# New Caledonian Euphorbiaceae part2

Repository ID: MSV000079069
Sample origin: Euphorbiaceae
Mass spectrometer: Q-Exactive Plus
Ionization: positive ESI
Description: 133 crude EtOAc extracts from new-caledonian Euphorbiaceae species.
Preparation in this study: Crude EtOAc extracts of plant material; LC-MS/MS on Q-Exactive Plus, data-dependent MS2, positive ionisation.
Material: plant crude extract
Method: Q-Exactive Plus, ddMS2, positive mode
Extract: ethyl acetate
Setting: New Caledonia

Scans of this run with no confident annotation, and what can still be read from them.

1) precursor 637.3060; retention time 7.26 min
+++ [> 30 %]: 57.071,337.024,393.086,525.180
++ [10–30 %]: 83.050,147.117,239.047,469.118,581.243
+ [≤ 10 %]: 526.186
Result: Fragments with one fitting formula: 147.117 C11H15+, 83.050 C5H7O+.

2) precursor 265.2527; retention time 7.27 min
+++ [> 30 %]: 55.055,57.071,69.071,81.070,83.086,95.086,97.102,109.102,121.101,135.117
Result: Fragments with one fitting formula: 135.117 C10H15+, 109.102 C8H13+, 97.102 C7H13+, 95.086 C7H11+, 83.086 C6H11+, 81.070 C6H9+.

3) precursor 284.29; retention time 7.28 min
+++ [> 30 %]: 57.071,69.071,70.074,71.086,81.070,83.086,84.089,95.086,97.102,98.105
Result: Fragments with one fitting formula: 83.086 C6H11+, 81.070 C6H9+.

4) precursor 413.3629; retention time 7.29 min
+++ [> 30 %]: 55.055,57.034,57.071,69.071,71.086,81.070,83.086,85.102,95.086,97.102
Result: Fragments with one fitting formula: 97.102 C7H13+, 95.086 C7H11+, 85.102 C6H13+, 83.086 C6H11+, 81.070 C6H9+.

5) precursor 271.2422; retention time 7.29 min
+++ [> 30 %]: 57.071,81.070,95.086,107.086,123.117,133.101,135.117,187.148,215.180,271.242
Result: Fragments with one fitting formula: 135.117 C10H15+, 133.101 C10H13+, 123.117 C9H15+, 107.086 C8H11+, 95.086 C7H11+, 81.070 C6H9+.

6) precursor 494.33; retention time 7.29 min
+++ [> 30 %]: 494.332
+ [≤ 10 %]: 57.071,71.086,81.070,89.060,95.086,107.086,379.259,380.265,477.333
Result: Fragments with one fitting formula: 107.086 C8H11+, 89.060 C4H9O2+, 81.070 C6H9+, 71.086 C5H11+. Possible markers: 89.060 (polyethylene glycol unit).

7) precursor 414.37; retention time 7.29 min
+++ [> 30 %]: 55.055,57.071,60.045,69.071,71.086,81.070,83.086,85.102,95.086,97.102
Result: Fragments with one fitting formula: 97.102 C7H13+, 95.086 C7H11+, 85.102 C6H13+, 83.086 C6H11+, 81.070 C6H9+.

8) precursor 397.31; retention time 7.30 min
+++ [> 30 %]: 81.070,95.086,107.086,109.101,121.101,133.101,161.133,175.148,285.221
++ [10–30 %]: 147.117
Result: Fragments with one fitting formula: 161.133 C12H17+, 147.117 C11H15+, 133.101 C10H13+, 109.101 C8H13+, 107.086 C8H11+, 95.086 C7H11+, 81.070 C6H9+.

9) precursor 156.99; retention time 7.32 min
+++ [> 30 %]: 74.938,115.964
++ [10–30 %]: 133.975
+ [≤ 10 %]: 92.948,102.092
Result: Reads as inorganic or metal-containing ion. (p = 0.80)

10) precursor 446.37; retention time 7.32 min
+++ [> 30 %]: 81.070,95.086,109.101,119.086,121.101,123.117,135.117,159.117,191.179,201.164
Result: Tentative composition C29H49O3+. What was isolated is the M+1 isotope of that ion. (p = 0.85)

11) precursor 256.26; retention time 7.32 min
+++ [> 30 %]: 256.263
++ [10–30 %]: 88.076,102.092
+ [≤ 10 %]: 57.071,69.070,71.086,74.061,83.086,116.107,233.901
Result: Unassigned.

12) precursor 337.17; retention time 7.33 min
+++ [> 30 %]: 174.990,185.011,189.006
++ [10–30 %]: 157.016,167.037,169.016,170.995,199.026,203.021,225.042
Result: Probably not a sample metabolite as such: nickel adduct ion, NiC15H35O2S+. (p = 0.66)

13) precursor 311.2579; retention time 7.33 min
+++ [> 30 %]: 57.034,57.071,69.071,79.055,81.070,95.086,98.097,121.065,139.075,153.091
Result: Fragments with one fitting formula: 98.097 C6H12N+, 95.086 C7H11+, 81.070 C6H9+, 79.055 C6H7+.

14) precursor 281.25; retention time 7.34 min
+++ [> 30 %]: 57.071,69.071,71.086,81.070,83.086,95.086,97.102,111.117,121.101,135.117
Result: Fragments with one fitting formula: 83.086 C6H11+, 81.070 C6H9+, 71.086 C5H11+.

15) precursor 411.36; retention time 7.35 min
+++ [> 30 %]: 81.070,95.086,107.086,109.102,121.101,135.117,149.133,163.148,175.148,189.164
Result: Fragments with one fitting formula: 163.148 C12H19+, 149.133 C11H17+, 135.117 C10H15+, 109.102 C8H13+, 107.086 C8H11+, 95.086 C7H11+, 81.070 C6H9+.
